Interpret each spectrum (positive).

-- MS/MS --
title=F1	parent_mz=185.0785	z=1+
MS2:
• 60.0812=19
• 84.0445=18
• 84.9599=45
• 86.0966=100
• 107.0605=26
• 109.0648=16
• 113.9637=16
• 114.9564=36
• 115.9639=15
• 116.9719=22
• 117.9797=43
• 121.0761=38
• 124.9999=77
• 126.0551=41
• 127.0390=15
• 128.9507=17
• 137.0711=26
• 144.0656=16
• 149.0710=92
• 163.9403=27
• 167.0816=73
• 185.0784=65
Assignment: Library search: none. Formula: undetermined. Small ions: 144.0656 C6H10NO3+, 137.0711 C7H9N2O+, 127.0390 C6H7O3+, 126.0551 C6H8NO2+, 121.0761 C7H9N2+, 107.0605 C6H7N2+. It comes off at 68 s.

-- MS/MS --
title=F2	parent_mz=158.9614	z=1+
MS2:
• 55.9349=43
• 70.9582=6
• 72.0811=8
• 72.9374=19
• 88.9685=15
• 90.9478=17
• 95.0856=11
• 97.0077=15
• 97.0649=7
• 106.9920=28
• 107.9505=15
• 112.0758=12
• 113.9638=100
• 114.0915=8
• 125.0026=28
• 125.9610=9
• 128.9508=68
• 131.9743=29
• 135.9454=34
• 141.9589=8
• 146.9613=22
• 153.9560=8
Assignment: Reads as inorganic or metal-containing ion. It comes off at 68 s.

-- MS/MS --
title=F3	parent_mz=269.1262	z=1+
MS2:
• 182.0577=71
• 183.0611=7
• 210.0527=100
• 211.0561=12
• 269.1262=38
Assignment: [M+Na]+ of C14H18N2O2, probably Hypaphorine, C[N+](C)(C)C(Cc1c[nH]c2ccccc12)C(=O)O. It comes off at 70 s.
Annotated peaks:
  182.0577 = C10H9NNaO+ (C4H9NO lost)
  210.0527 = C11H9NNaO2+ (C3H9N lost)
  269.1262 = precursor
Chance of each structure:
  Hypaphorine, C[N+](C)(C)C(Cc1c[nH]c2ccccc12)C(=O)O as [M+Na]+ 0.81
  3-(1H-indol-3-yl)-2-(propylamino)propanoic acid, CCCNC(Cc1c[nH]c2ccccc12)C(=O)O as [M+Na]+ 0.07
  none of these 0.12

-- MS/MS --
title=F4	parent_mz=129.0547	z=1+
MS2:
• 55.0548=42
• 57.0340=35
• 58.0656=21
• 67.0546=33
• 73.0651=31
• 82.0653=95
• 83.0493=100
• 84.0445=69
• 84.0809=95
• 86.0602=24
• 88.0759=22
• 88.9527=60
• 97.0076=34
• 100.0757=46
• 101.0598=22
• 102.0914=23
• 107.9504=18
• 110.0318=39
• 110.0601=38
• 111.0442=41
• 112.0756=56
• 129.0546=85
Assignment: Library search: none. Formula: undetermined. Losses from the precursor: H2O to 111.0442, CO to 101.0598, CH2O2 to 83.0493, C2H2O3 to 55.0548. Small ions: 111.0442 C6H7O2+, 101.0598 C5H9O2+, 84.0445 C4H6NO+, 83.0493 C5H7O+, 73.0651 C4H9O+, 67.0546 C5H7+, 57.0340 C3H5O+. It comes off at 73 s.

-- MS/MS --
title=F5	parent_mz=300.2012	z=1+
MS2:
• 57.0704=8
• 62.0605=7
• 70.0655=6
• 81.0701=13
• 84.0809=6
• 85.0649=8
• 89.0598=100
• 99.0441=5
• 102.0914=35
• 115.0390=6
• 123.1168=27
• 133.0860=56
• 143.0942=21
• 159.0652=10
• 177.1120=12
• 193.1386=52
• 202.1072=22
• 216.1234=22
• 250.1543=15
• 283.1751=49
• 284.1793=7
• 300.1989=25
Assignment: Ion formula probably C12H30NO7+. This scan alone may not settle the call. It comes off at 76 s.
Annotated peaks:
  57.0704 = C4H9+
  81.0701 = C6H9+
  85.0649 = C5H9O+
  89.0598 = C4H9O2+
  99.0441 = C5H7O2+
  115.0390 = C5H7O3+ (C7H23NO4 lost)
  123.1168 = C9H15+ (C3H15NO7 lost)
  133.0860 = C6H13O3+ (C6H17NO4 lost)
  159.0652 = C7H11O4+ (C5H19NO3 lost)
  202.1072 = C9H16NO4+ (C3H14O3 lost)
  216.1234 = C10H18NO4+ (C2H12O3 lost)
  283.1751 = C12H27O7+ (NH3 lost)
  300.1989 = precursor

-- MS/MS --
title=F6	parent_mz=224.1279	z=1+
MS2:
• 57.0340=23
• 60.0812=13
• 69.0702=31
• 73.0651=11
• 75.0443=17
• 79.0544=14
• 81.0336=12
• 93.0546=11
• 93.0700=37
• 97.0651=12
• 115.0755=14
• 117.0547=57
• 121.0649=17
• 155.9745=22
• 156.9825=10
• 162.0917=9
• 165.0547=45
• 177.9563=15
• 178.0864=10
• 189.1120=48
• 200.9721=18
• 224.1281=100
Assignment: The ion is C12H18NO3+. This scan alone may not settle the call. It comes off at 77 s.
Annotated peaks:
  57.0340 = C3H5O+ (C9H13NO2 lost)
  60.0812 = C3H10N+ (C9H8O3 lost)
  69.0702 = C5H9+ (C7H9NO3 lost)
  73.0651 = C4H9O+ (C8H9NO2 lost)
  75.0443 = C3H7O2+ (C9H11NO lost)
  79.0544 = C6H7+ (C6H11NO3 lost)
  81.0336 = C5H5O+ (C7H13NO2 lost)
  93.0546 = C3H9O3+ (C9H9N lost)
  93.0700 = C7H9+ (C5H9NO3 lost)
  97.0651 = C6H9O+ (C6H9NO2 lost)
  115.0755 = C6H11O2+ (C6H7NO lost)
  117.0547 = C5H9O3+ (C7H9N lost)
  121.0649 = C8H9O+ (C4H9NO2 lost)
  162.0917 = C10H12NO+ (C2H6O2 lost)
  165.0547 = C9H9O3+ (C3H9N lost)
  178.0864 = C10H12NO2+ (C2H6O lost)
  224.1281 = precursor

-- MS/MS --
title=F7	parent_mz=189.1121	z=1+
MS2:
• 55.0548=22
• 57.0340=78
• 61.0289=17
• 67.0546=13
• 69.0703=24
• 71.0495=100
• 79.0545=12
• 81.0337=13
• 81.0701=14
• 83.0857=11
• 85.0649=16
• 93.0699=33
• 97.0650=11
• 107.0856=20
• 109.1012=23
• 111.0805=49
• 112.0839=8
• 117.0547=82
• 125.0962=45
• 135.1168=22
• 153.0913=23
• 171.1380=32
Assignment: Likely formula C9H16O4 ([M+H]+, ion C9H17O4+). It comes off at 78 s.
Annotated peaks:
  55.0548 = C4H7+ (C5H10O4 lost)
  57.0340 = C3H5O+ (C6H12O3 lost)
  61.0289 = C2H5O2+ (C7H12O2 lost)
  67.0546 = C5H7+ (C4H10O4 lost)
  69.0703 = C5H9+ (C4H8O4 lost)
  71.0495 = C4H7O+ (C5H10O3 lost)
  79.0545 = C6H7+ (C3H10O4 lost)
  81.0337 = C5H5O+ (C4H12O3 lost)
  81.0701 = C6H9+ (C3H8O4 lost)
  83.0857 = C6H11+ (C3H6O4 lost)
  85.0649 = C5H9O+ (C4H8O3 lost)
  93.0699 = C7H9+ (C2H8O4 lost)
  97.0650 = C6H9O+ (C3H8O3 lost)
  107.0856 = C8H11+ (CH6O4 lost)
  109.1012 = C8H13+ (CH4O4 lost)
  111.0805 = C7H11O+ (C2H6O3 lost)
  117.0547 = C5H9O3+ (C4H8O lost)
  125.0962 = C8H13O+ (CH2O2 + H2O lost)
  153.0913 = C9H13O2+ (2 H2O lost)

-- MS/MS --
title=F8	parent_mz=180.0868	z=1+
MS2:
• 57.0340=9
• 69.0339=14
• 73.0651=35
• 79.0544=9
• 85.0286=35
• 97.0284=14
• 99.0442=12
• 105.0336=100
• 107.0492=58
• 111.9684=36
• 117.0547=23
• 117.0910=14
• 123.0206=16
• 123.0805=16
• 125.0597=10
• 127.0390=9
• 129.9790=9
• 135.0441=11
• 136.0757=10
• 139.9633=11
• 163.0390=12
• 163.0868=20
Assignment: Ion formula probably C6H14NO5+. Some main peaks are unassigned, so the spectrum may be mixed. It comes off at 79 s.

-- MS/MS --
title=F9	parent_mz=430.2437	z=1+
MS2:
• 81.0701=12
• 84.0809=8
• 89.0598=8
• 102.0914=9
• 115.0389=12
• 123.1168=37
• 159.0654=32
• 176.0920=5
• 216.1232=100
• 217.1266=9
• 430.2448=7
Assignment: [M+H]+ of C21H35NO8, probably COC(=O)CCC(=O)OCCN1C(C)(C)CC(OC(=O)CCC(=O)OC)CC1(C)C. Likely class: Carboxylic acids and derivatives. It comes off at 81 s.
Annotated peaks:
  81.0701 = C6H9+
  84.0809 = C5H10N+ tetrahydropyridinium (piperidine type)
  89.0598 = C4H9O2+ (piece *CCC(=O)OC)
  102.0914 = C5H12NO+
  115.0389 = C5H7O3+ (piece *C(=O)CCC(=O)OC)
  123.1168 = C9H15+
  159.0654 = C7H11O4+ (piece *CCOC(=O)CCC(=O)OC)
  176.0920 = C7H14NO4+
  216.1232 = C10H18NO4+
  430.2448 = precursor
Chance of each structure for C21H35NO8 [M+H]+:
  COC(=O)CCC(=O)OCCN1C(C)(C)CC(OC(=O)CCC(=O)OC)CC1(C)C 0.77
  none of these 0.23

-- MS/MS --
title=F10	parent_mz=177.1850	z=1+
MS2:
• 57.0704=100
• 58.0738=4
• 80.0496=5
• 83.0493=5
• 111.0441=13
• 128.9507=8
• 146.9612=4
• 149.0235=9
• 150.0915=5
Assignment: Ion formula probably C10H25O2+. It comes off at 81 s.
Annotated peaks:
  57.0704 = C4H9+ (C6H16O2 lost)
Chance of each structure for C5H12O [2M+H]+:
  Methyl tert-butyl ether, COC(C)(C)C 0.30
  none of these 0.70

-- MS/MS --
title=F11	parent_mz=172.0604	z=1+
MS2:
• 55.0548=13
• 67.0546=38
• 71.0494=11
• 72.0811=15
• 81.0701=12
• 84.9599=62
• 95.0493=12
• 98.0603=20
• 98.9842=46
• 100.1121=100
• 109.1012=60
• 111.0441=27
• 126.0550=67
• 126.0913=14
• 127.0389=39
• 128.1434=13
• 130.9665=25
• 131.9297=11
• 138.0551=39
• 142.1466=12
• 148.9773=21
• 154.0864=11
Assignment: The ion is C7H10NO4+. This scan alone may not settle the call. Some main peaks are unassigned, so the spectrum may be mixed. It comes off at 83 s.

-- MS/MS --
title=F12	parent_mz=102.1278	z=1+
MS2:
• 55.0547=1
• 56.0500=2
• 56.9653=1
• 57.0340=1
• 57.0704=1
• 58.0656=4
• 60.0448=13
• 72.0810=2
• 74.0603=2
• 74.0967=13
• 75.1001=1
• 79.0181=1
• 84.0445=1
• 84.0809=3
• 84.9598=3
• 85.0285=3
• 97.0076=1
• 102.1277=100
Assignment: Likely formula C6H15N ([M+H]+, ion C6H16N+). It comes off at 83 s.

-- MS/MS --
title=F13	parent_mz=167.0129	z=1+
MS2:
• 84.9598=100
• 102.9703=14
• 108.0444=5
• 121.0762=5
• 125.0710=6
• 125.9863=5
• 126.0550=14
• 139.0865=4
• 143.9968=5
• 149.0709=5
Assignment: Reads as calcium adduct ion (CaC5H7N2O2+). It comes off at 84 s.

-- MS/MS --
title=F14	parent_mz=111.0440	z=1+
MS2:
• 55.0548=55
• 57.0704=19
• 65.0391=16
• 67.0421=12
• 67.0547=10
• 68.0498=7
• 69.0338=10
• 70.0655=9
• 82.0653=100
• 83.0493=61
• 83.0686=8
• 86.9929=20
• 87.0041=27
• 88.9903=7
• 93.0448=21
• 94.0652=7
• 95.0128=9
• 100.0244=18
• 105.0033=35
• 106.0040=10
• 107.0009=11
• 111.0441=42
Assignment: Likely formula C6H6O2 ([M+H]+, ion C6H7O2+). It comes off at 85 s.

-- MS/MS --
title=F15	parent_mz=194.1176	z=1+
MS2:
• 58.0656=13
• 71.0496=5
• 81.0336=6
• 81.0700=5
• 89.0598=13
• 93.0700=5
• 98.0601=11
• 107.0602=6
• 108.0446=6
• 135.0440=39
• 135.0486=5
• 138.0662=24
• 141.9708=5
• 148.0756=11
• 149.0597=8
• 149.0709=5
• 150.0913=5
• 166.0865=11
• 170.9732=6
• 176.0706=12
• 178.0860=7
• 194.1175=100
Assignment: Likely formula C11H15NO2 ([M+H]+, ion C11H16NO2+). It comes off at 85 s.
Annotated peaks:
  58.0656 = C3H8N+ (C8H8O2 lost)
  71.0496 = C4H7O+ (C7H9NO lost)
  81.0336 = C5H5O+ (C6H11NO lost)
  81.0700 = C6H9+ (C5H7NO2 lost)
  93.0700 = C7H9+ (C4H7NO2 lost)
  98.0601 = C5H8NO+ (C6H8O lost)
  108.0446 = C6H6NO+ (C5H10O lost)
  135.0440 = C8H7O2+ (C3H9N lost)
  148.0756 = C9H10NO+ (C2H6O lost)
  149.0597 = C9H9O2+ (C2H7N lost)
  150.0913 = C9H12NO+ (C2H4O lost)
  166.0865 = C9H12NO2+ (C2H4 lost)
  178.0860 = C10H12NO2+ (CH4 lost)
  194.1175 = precursor
Chance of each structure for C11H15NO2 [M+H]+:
  3,4-Methylenedioxy-N-methylamphetamine (MDMA), CNC(C)Cc1ccc2c(c1)OCO2 0.20
  1,3-Benzodioxolylbutanamine, CCC(N)Cc1ccc2c(c1)OCO2 0.06
  4-[2-(prop-2-enylamino)ethyl]benzene-1,2-diol, C=CCNCCc1ccc(O)c(O)c1 0.03
  none of these 0.71

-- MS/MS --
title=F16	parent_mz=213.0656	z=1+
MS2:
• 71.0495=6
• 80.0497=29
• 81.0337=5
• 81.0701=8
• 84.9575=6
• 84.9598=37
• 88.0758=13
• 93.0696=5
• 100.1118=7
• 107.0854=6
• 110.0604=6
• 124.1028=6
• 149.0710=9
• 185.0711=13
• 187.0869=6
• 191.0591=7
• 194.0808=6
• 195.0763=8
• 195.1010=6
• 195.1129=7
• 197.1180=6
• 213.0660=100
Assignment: The ion is C12H9N2O2+. This scan alone may not settle the call. It comes off at 90 s.

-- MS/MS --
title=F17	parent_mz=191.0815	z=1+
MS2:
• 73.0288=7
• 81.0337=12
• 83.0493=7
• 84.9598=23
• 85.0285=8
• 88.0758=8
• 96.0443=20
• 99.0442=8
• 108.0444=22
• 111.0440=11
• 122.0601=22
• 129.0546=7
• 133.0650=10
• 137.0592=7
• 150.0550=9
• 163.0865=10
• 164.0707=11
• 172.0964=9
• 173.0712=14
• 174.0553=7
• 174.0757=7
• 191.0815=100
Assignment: The ion is C10H11N2O2+. It comes off at 90 s.
Annotated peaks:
  73.0288 = C3H5O2+ (C7H6N2 lost)
  81.0337 = C5H5O+ (C5H6N2O lost)
  83.0493 = C5H7O+ (C5H4N2O lost)
  85.0285 = C4H5O2+ (C6H6N2 lost)
  96.0443 = C5H6NO+ (C5H5NO lost)
  99.0442 = C5H7O2+ (C5H4N2 lost)
  108.0444 = C6H6NO+ (C4H5NO lost)
  111.0440 = C6H7O2+ (C4H4N2 lost)
  122.0601 = C7H8NO+ (C3H3NO lost)
  133.0650 = C9H9O+ (CH2N2O lost)
  137.0592 = C8H9O2+ (C2H2N2 lost)
  150.0550 = C8H8NO2+ (C2H3N lost)
  163.0865 = C9H11N2O+ (CO lost)
  164.0707 = C9H10NO2+ (HCN lost)
  173.0712 = C10H9N2O+ (H2O lost)
  174.0553 = C10H8NO2+ (NH3 lost)
  191.0815 = precursor

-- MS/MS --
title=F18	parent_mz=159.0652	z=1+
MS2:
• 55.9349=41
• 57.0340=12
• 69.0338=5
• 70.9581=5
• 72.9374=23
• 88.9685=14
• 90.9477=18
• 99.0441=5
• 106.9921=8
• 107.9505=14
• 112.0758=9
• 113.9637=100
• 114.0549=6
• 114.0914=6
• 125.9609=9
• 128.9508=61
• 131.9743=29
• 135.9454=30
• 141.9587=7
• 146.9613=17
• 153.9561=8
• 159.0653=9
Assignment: The ion is C7H11O4+. May be an in-source fragment. Some main peaks are unassigned, so the spectrum may be mixed. It comes off at 92 s.

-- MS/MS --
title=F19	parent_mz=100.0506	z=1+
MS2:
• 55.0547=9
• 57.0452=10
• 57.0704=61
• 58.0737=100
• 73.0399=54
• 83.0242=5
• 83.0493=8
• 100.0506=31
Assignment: Likely formula C3H5N3O ([M+H]+, ion C3H6N3O+). Some main peaks are unassigned, so the spectrum may be mixed. It comes off at 92 s.

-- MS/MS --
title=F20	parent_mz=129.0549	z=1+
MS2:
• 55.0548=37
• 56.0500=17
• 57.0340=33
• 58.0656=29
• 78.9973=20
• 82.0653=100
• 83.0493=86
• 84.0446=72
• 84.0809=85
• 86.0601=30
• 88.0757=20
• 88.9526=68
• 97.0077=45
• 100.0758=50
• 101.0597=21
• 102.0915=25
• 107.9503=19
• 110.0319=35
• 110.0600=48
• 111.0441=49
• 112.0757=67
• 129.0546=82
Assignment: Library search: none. Formula: undetermined. Losses from the precursor: H2O to 111.0441, CO to 101.0597, CH2O2 to 83.0493, C2H2O3 to 55.0548. Small ions: 111.0441 C6H7O2+, 101.0597 C5H9O2+, 84.0446 C4H6NO+, 83.0493 C5H7O+, 56.0500 C3H6N+. It comes off at 94 s.

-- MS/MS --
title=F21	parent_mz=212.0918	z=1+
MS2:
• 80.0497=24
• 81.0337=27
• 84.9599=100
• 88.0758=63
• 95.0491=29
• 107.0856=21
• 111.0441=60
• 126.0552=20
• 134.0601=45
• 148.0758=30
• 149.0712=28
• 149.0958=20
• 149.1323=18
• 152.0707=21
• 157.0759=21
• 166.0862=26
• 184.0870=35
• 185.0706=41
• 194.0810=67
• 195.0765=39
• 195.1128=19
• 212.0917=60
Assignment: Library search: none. Formula: undetermined. Losses from the precursor: H2O to 194.0810, CH2O2 to 166.0862, CH2O2 + H2O to 148.0758, C5H8O4 to 80.0497. Small ions: 157.0759 C10H9N2+, 152.0707 C8H10NO2+, 149.0958 C10H13O+, 126.0552 C6H8NO2+, 111.0441 C6H7O2+, 107.0856 C8H11+, 95.0491 C6H7O+, 88.0758 C4H10NO+, 81.0337 C5H5O+, 80.0497 C5H6N+. It comes off at 95 s.

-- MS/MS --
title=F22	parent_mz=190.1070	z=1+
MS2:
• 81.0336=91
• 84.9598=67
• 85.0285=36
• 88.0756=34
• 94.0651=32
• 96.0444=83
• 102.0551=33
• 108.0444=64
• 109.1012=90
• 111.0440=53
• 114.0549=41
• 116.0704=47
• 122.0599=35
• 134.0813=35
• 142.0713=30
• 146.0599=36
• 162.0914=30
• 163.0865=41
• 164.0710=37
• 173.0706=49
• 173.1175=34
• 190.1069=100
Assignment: Ion formula probably C8H16NO4+. This scan alone may not settle the call. It comes off at 96 s.

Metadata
Source: Homo sapiens
Mass spectrometer: Q Exactive
Material: human milk
Tags: Human milk, Breastmilk
